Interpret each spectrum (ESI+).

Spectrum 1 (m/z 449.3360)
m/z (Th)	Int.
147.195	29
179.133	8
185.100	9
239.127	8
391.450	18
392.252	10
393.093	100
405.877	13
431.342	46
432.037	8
Ion formula probably C26H45N2O4+. A better scan would help confirm this. Elutes at 11.7 min.

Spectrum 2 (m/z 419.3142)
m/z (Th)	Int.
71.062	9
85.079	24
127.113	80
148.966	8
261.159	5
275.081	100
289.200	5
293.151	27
The ion is C26H43O4+. A better scan would help confirm this. Some main peaks are unassigned, so the spectrum may be mixed. Elutes at 13.4 min.

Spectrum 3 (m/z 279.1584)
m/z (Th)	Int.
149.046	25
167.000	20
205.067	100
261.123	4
The ion is C16H23O4+. A better scan would help confirm this. Some main peaks are unassigned, so the spectrum may be mixed. Elutes at 11.3 min.

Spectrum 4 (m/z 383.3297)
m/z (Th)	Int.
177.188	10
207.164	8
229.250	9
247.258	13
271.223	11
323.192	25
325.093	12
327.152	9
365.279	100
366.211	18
Ion formula probably C27H43O+. A better scan would help confirm this. Elutes at 11.3 min.

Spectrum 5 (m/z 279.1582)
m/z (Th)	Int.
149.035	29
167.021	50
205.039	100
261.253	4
Ion formula probably C16H23O4+. Some main peaks are unassigned, so the spectrum may be mixed. Elutes at 11.7 min.

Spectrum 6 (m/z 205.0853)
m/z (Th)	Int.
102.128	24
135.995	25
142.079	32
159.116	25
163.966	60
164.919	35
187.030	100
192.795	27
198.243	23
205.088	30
Ion formula probably C12H13O3+. A better scan would help confirm this. Elutes at 12.2 min.

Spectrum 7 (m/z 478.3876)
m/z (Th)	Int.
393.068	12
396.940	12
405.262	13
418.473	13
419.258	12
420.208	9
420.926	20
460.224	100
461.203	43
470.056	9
Ion formula probably C29H52NO4+. Some main peaks are unassigned, so the spectrum may be mixed. Elutes at 11.4 min.

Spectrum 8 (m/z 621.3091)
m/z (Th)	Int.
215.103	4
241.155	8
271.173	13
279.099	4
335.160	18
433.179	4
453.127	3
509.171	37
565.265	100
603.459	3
The ion is C33H51O7P2+. A better scan would help confirm this. Elutes at 12.6 min.

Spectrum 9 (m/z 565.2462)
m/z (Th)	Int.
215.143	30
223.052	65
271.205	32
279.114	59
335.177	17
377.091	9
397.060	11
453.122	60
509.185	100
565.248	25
Ion formula probably C29H43O7P2+. (p = 0.58). Elutes at 12.0 min.
Annotated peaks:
215.143 C15H19O+
223.052 C11H12O3P+
271.205 C19H27O+
279.114 C15H20O3P+
335.177 C19H28O3P+
377.091 C15H23O7P2+
397.060 C17H19O7P2+
453.122 C21H27O7P2+
509.185 C25H35O7P2+ loss of C4H8
565.248 C29H43O7P2+ (precursor)

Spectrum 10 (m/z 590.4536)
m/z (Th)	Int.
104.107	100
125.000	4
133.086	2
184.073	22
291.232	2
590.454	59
Tentatively the lipid LPC O-24:2 (C32H64NO6P, [M+H]+). (p = 0.67). Elutes at 12.6 min.
Annotated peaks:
104.107 C5H14NO+
184.073 C5H15NO4P+
590.454 C32H65NO6P+ (precursor)

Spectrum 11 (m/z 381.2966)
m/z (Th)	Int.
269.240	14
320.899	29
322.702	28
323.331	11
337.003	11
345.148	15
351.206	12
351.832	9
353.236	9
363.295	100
Ion formula probably C21H42NaO4+. A better scan would help confirm this. Some main peaks are unassigned, so the spectrum may be mixed. Elutes at 11.8 min.

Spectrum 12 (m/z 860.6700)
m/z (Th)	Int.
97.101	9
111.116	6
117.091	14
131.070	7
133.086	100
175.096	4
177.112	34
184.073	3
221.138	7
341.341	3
[M+NH4]+ of C44H90O14; a weak lead is CCCCCCCCCCCCCCCCCCOCCOCCOCCOCCOCCOCCOCCOCCOCCOCCOCCOCCOCCO or something close to it. Likely class: Organooxygen compounds. (p = 0.54). Elutes at 11.4 min.
Annotated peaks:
97.101 C7H13+
111.116 C8H15+
117.091 C6H13O2+
131.070 C6H11O3+
133.086 C6H13O3+
175.096 C8H15O4+
177.112 C8H17O4+
221.138 C10H21O5+
Ranked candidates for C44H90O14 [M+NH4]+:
CCCCCCCCCCCCCCCCCCOCCOCCOCCOCCOCCOCCOCCOCCOCCOCCOCCOCCOCCO: 0.54
other: 0.46

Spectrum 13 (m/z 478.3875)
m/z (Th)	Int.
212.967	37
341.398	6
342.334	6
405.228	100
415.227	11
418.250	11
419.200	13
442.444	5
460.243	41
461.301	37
Ion formula probably C29H52NO4+. A better scan would help confirm this. Some main peaks are unassigned, so the spectrum may be mixed. Elutes at 11.8 min.

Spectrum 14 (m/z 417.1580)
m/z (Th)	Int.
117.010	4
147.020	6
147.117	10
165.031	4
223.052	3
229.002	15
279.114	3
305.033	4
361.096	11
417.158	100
Likely formula C19H30O6P2 ([M+H]+, ion C19H31O6P2+). (p = 0.81). Elutes at 12.6 min.
Annotated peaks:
147.020 C5H8O3P+
147.117 C11H15+
223.052 C11H12O3P+
229.002 C5H11O6P2+
279.114 C15H20O3P+
305.033 C11H15O6P2+
361.096 C15H23O6P2+ loss of C4H8
417.158 C19H31O6P2+ (precursor)
Ranked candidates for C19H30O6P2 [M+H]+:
CC(C)(C)c1ccc(OP2OCC3(COP(O)OC3)CO2)c(C(C)(C)C)c1: 0.51
other: 0.49

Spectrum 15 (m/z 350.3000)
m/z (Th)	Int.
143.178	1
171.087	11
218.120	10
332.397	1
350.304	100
Ion formula probably C20H41NNaO2+. This ion alone may not settle the call. Elutes at 10.8 min.

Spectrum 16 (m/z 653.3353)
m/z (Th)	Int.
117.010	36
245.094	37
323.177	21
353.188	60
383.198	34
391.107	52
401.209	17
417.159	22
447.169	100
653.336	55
Ion formula probably C34H55O8P2+. (p = 0.57). Elutes at 11.7 min.
Annotated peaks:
245.094 C11H18O4P+
323.177 C18H28O3P+
383.198 C20H32O5P+
391.107 C16H25O7P2+
417.159 C19H31O6P2+
447.169 C20H33O7P2+
653.336 C34H55O8P2+ (precursor)

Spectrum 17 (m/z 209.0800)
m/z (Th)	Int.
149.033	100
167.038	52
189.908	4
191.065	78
Likely formula C11H12O4 ([M+H]+, ion C11H13O4+). Some main peaks are unassigned, so the spectrum may be mixed. Elutes at 12.0 min.

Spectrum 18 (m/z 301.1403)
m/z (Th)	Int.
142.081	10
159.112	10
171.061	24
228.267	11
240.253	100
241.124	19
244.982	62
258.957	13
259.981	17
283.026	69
The ion is C16H22NaO4+. This ion alone may not settle the call. Elutes at 12.9 min.

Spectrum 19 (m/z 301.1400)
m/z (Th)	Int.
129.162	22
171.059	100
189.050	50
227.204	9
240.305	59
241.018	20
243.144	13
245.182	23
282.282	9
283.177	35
The ion is C16H22NaO4+. A better scan would help confirm this. Elutes at 11.7 min.

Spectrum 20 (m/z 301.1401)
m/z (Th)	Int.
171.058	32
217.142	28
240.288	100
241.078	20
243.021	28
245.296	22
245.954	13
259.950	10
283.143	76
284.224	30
Ion formula probably C16H22NaO4+. A better scan would help confirm this. Elutes at 11.2 min.

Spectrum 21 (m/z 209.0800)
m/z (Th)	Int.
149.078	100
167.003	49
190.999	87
Ion formula probably C11H13O4+. Some main peaks are unassigned, so the spectrum may be mixed. Elutes at 12.5 min.

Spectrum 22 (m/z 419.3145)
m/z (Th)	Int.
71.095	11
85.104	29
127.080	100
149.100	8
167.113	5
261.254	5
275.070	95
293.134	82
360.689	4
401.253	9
The ion is C26H43O4+. A better scan would help confirm this. Some main peaks are unassigned, so the spectrum may be mixed. Elutes at 12.7 min.

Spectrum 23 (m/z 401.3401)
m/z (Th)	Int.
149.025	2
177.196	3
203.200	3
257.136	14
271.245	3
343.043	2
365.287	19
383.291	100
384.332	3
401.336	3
The ion is C27H45O2+. A better scan would help confirm this. Some main peaks are unassigned, so the spectrum may be mixed. Elutes at 11.5 min.

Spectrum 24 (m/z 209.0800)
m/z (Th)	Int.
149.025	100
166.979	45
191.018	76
Ion formula probably C11H13O4+. Some main peaks are unassigned, so the spectrum may be mixed. Elutes at 11.2 min.

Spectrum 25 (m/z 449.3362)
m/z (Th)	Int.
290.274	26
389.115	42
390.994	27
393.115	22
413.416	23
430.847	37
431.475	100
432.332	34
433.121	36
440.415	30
Ion formula probably C26H45N2O4+. A better scan would help confirm this. Some main peaks are unassigned, so the spectrum may be mixed. Elutes at 13.1 min.

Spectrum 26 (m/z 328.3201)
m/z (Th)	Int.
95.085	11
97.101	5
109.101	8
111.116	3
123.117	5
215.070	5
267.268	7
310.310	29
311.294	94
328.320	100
Likely NAE 18:0, CCCCCCCCCCCCCCCCCC(=O)NCCO or a close isomer (C20H41NO2, [M+H]+). Likely class: Organonitrogen compounds. (p = 0.70). Elutes at 10.7 min.
Annotated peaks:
95.085 C7H11+
97.101 C7H13+
109.101 C8H13+
123.117 C9H15+
267.268 C18H35O+ loss of C2H7NO
310.310 C20H40NO+ loss of H2O
311.294 C20H39O2+ loss of NH3
328.320 C20H42NO2+ (precursor)
Ranked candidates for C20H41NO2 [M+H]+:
NAE 18:0, CCCCCCCCCCCCCCCCCC(=O)NCCO: 0.70
other: 0.30

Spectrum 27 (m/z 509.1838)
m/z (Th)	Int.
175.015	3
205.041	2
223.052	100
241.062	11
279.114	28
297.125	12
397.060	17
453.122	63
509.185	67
Likely metal adduct ion. (p = 0.66). Elutes at 12.0 min.

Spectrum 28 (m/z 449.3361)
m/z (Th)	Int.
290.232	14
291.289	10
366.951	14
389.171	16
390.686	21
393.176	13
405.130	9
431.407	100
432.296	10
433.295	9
Ion formula probably C26H45N2O4+. A better scan would help confirm this. Some main peaks are unassigned, so the spectrum may be mixed. Elutes at 12.7 min.

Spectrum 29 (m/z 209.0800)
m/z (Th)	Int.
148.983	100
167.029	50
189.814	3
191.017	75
Ion formula probably C11H13O4+. Some main peaks are unassigned, so the spectrum may be mixed. Elutes at 13.3 min.

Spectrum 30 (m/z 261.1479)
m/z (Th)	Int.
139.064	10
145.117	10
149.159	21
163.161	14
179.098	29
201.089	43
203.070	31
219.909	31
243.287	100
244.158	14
Ion formula probably C16H21O3+. A better scan would help confirm this. Some main peaks are unassigned, so the spectrum may be mixed. Elutes at 11.5 min.

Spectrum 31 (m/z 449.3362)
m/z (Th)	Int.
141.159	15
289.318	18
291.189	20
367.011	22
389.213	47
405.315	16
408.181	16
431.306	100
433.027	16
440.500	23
Ion formula probably C26H45N2O4+. A better scan would help confirm this. Elutes at 11.2 min.

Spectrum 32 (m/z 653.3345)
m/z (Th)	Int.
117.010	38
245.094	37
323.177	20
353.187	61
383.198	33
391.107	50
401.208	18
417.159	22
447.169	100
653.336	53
Ion formula probably C34H55O8P2+. (p = 0.57). Elutes at 12.1 min.
Annotated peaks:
245.094 C11H18O4P+
323.177 C18H28O3P+
383.198 C20H32O5P+
391.107 C16H25O7P2+
417.159 C19H31O6P2+
447.169 C20H33O7P2+
653.336 C34H55O8P2+ (precursor)

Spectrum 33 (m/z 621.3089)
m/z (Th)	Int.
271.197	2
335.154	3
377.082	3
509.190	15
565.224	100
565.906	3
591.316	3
The ion is C33H51O7P2+. A better scan would help confirm this. Some main peaks are unassigned, so the spectrum may be mixed. Elutes at 13.0 min.

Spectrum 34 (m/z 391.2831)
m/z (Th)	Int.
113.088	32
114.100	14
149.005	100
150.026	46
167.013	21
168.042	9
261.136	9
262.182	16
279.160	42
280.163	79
Ion formula probably C24H39O4+. Some main peaks are unassigned, so the spectrum may be mixed. Elutes at 13.3 min.

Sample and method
Instrument: LTQ Velos ETD
Sample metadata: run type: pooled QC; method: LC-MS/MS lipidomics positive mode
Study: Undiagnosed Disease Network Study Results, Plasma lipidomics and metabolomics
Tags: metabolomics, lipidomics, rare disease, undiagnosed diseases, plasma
